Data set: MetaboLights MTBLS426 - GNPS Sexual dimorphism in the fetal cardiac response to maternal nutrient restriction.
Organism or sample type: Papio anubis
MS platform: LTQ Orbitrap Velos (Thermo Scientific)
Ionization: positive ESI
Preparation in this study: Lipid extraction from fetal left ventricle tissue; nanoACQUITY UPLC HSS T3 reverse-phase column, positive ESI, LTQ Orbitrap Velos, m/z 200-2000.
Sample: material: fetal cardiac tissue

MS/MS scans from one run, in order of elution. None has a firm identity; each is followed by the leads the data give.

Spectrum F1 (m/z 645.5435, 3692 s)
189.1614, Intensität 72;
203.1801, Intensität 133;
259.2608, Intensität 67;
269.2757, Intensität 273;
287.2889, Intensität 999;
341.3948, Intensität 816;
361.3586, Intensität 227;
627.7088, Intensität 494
The ion is C41H73O5+. A better scan would help confirm this. Much of the strong signal is not assigned to this ion.

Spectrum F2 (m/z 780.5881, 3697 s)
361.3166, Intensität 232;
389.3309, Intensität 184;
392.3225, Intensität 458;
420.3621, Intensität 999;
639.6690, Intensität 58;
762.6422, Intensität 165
Tentative composition C45H83NO7P+. Confidence 0.79.

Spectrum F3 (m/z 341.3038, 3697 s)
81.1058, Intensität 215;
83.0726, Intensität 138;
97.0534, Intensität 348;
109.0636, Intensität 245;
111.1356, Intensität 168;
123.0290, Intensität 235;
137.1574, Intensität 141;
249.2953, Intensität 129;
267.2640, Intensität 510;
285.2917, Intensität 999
The ion is C21H41O3+. A better scan would help confirm this. Much of the strong signal is not assigned to this ion.

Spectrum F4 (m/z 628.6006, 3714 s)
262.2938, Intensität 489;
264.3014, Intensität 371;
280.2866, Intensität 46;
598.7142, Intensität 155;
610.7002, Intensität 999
The ion is C42H78NO2+. A better scan would help confirm this. Much of the strong signal is not assigned to this ion.

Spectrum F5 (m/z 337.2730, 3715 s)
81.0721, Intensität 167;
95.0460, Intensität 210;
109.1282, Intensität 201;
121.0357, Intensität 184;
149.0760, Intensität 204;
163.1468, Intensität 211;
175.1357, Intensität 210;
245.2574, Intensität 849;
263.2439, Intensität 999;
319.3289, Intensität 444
The ion is C21H37O3+. A better scan would help confirm this. Much of the strong signal is not assigned to this ion.

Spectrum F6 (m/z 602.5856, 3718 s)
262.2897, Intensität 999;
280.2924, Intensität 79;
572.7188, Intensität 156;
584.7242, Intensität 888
The ion is C40H76NO2+. A better scan would help confirm this. Much of the strong signal is not assigned to this ion.

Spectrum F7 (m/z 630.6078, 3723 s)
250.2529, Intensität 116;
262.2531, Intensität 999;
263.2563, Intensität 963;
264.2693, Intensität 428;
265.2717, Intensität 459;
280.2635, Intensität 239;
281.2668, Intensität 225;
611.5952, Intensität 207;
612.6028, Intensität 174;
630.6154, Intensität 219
Tentative composition C42H78NO2+. What was isolated is the M+2 isotope of that ion.

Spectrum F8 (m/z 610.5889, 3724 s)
262.2530, Intensität 999 (C18H32N+);
264.2685, Intensität 351 (C18H34N+);
610.5915, Intensität 361 (precursor)
Tentative composition C42H76NO+. Confidence 0.60.

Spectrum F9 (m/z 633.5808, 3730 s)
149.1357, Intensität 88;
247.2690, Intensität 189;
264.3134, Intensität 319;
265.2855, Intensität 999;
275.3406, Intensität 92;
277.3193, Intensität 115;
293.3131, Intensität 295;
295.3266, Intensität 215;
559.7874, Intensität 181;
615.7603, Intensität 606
Tentative composition C41H77O4+. Much of the strong signal is not assigned to this ion.

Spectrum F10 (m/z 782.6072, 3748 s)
184.0403, Intensität 82;
391.4618, Intensität 437;
392.3557, Intensität 999;
420.3820, Intensität 70 (C27H50NO2+);
641.6885, Intensität 92;
723.6388, Intensität 84;
764.7193, Intensität 116
The ion is C45H85NO7P+. Likely class: Glycerophospholipids. A better scan would help confirm this. Confidence 0.95.

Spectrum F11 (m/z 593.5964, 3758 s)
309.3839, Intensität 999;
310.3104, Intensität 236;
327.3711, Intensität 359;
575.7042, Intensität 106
Tentative composition C38H77N2O2+. A better scan would help confirm this. Much of the strong signal is not assigned to this ion.

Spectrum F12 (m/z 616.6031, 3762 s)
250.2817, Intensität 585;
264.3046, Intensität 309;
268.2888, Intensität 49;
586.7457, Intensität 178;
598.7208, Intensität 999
The ion is C41H78NO2+. A better scan would help confirm this. Much of the strong signal is not assigned to this ion.

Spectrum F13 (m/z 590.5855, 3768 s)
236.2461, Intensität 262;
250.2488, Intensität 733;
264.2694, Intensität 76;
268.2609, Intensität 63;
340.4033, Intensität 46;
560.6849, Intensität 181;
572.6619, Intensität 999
Tentative composition C39H76NO2+. Much of the strong signal is not assigned to this ion.

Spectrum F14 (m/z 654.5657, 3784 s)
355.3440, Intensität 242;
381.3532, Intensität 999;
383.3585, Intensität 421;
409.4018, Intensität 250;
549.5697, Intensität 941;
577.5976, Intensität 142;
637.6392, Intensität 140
The ion is C39H76NO6+. A better scan would help confirm this.

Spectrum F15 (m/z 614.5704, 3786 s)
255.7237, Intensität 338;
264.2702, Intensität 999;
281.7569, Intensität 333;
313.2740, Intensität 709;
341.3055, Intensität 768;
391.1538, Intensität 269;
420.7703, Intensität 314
Tentative composition C37H76NO5+.

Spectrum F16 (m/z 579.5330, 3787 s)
95.0854, Intensität 341 (C7H11+);
97.1010, Intensität 142 (C7H13+);
109.1011, Intensität 246 (C8H13+);
111.1168, Intensität 71 (C8H15+);
123.1169, Intensität 153 (C9H15+);
137.1326, Intensität 83 (C10H17+);
151.1483, Intensität 35 (C11H19+);
239.2371, Intensität 130 (C16H31O+);
267.2684, Intensität 84 (C18H35O+);
579.5350, Intensität 999 (precursor)
Tentative composition C37H71O4+.

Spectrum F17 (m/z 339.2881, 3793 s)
95.0853, Intensität 137 (C7H11+);
97.1009, Intensität 115 (C7H13+);
109.1010, Intensität 96 (C8H13+);
111.1167, Intensität 55 (C8H15+);
121.1011, Intensität 136 (C9H13+);
135.1168, Intensität 134 (C10H15+);
149.1325, Intensität 73 (C11H17+);
247.2421, Intensität 51 (C18H31+ loss of C3H8O3);
265.2526, Intensität 60 (C18H33O+ loss of C3H6O2);
339.2893, Intensität 999 (precursor)
Likely formula C21H40O4 ([M+H-H2O]+, ion C21H39O3+). Confidence 0.84.

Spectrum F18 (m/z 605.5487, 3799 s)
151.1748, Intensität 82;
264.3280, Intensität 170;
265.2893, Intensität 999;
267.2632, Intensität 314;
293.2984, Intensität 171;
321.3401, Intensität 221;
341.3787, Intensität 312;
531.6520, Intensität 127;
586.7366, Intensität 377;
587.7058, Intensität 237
Tentative composition C39H73O4+.

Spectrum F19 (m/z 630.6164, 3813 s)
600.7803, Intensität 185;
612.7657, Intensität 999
The ion is C42H80NO2+. A better scan would help confirm this. Much of the strong signal is not assigned to this ion.

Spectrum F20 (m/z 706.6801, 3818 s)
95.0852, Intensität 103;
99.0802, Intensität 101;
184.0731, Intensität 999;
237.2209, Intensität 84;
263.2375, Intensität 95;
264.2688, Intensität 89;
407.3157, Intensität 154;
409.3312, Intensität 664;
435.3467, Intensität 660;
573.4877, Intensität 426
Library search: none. No formula scored well. Fragments with one fitting formula: 95.0852 C7H11+.

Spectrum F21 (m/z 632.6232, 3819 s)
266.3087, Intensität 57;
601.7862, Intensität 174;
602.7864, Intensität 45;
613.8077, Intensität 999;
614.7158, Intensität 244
Likely inorganic or metal-containing ion. Confidence 0.65.

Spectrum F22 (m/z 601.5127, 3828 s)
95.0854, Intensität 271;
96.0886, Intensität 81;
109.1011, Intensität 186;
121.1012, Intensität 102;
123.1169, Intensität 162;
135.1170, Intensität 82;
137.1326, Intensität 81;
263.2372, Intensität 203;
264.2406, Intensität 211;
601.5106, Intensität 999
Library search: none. No formula scored well. Fragments with one fitting formula: 137.1326 C10H17+, 135.1170 C10H15+, 123.1169 C9H15+, 121.1012 C9H13+, 109.1011 C8H13+, 95.0854 C7H11+.

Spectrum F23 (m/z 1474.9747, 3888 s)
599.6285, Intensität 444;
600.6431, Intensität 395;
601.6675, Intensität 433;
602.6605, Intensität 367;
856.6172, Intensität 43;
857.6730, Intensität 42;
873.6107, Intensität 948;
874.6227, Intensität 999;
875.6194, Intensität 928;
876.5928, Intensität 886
Tentative composition C81H144NaO17P2+. What was isolated is the M+1 isotope of that ion.

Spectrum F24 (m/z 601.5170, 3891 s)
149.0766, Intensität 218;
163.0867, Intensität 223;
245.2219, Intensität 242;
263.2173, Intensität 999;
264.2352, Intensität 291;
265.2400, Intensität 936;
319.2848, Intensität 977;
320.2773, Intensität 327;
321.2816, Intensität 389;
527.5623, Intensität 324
Tentative composition C39H69O4+. A better scan would help confirm this. Much of the strong signal is not assigned to this ion.

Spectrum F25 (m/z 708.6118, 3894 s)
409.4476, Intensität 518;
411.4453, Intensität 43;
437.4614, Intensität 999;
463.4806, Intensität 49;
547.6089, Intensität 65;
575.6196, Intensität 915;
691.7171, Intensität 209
The ion is C43H82NO6+. A better scan would help confirm this.

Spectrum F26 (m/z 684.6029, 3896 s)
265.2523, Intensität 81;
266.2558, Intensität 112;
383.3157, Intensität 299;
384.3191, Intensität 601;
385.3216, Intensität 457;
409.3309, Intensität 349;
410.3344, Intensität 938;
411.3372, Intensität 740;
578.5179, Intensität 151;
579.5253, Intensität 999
Tentative composition C41H80NO6+. What was isolated is the M+2 isotope of that ion.

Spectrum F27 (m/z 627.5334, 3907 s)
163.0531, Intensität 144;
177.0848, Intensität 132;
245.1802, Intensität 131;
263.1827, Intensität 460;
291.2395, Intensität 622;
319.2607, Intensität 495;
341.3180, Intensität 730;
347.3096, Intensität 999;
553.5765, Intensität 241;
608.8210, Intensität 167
The ion is C41H71O4+. A better scan would help confirm this. Much of the strong signal is not assigned to this ion.

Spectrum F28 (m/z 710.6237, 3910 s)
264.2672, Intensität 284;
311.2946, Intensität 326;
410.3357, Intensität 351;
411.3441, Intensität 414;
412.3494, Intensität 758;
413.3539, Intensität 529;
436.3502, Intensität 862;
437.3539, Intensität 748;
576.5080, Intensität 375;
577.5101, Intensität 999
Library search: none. No formula scored well.

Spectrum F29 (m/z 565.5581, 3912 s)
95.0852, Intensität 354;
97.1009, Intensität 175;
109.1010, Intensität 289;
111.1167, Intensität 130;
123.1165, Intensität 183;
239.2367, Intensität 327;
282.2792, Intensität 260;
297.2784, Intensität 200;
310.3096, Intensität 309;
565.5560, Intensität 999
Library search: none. No formula scored well. Fragments with one fitting formula: 123.1165 C9H15+, 111.1167 C8H15+, 109.1010 C8H13+, 97.1009 C7H13+, 95.0852 C7H11+.

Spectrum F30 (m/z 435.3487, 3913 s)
95.0852, Intensität 342 (C7H11+);
99.0802, Intensität 403 (C6H11O+);
107.0853, Intensität 77 (C8H11+);
109.1010, Intensität 237 (C8H13+);
121.1010, Intensität 109 (C9H13+);
123.1167, Intensität 165 (C9H15+);
135.1167, Intensität 98 (C10H15+);
161.1325, Intensität 77 (C12H17+);
263.2368, Intensität 275 (C18H31O+);
435.3464, Intensität 999 (precursor)
Likely formula C27H48O5 ([M+H-H2O]+, ion C27H47O4+). Confidence 0.89.

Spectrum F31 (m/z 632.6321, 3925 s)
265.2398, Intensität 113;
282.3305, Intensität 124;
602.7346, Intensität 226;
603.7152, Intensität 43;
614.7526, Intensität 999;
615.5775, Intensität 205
The ion is C42H82NO2+. A better scan would help confirm this. Much of the strong signal is not assigned to this ion.

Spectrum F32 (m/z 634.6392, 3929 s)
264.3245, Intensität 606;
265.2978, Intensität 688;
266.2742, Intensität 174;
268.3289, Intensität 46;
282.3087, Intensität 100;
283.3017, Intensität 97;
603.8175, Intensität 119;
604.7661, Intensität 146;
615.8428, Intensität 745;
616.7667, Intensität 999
Tentative composition C42H82NO2+. What was isolated is the M+2 isotope of that ion.

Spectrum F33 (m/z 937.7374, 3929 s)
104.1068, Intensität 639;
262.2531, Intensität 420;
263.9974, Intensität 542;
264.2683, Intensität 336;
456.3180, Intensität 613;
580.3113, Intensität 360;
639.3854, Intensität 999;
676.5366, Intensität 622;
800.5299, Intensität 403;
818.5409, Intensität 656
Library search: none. No formula scored well. Fragments with one fitting formula: 104.1068 C5H14NO+.

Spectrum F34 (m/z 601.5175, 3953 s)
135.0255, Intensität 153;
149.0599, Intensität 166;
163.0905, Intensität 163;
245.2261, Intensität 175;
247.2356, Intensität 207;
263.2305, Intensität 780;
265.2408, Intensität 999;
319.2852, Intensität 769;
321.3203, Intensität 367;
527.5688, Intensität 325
Tentative composition C39H69O4+. Much of the strong signal is not assigned to this ion.
